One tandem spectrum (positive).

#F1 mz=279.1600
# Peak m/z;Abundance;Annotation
57.071;0.11;C4H9+
111.044;0.04;C6H7O2+
139.039;0.03;
141.055;0.04;C7H9O3+
149.023;1.00;C8H5O3+
151.039;0.20;C8H7O3+
158.053;0.03;
167.034;0.03;
219.065;0.06;
261.076;0.05;
What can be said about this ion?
[M+H]+ of C16H22O4; probably Dibutyl phthalate, CCCCOC(=O)c1ccccc1C(=O)OCCCC or a near isomer. Likely class: Benzene and substituted derivatives. Estimated probability 0.78. Eluted at 29.3 min.
Candidates for C16H22O4 [M+H]+, with the chance of each: 0.78 Dibutyl phthalate, CCCCOC(=O)c1ccccc1C(=O)OCCCC | 0.05 Diisobutyl phthalate, CC(C)COC(=O)c1ccccc1C(=O)OCC(C)C | 0.17 none of these

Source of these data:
Organism or sample type: Aspergillus nidulans
MS platform: Q Exactive
Preparation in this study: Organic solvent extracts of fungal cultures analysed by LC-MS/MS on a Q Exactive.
This injection: strain: FGSC A4; extract: organic solvent extract; genotype: rpdA knockdown
Project: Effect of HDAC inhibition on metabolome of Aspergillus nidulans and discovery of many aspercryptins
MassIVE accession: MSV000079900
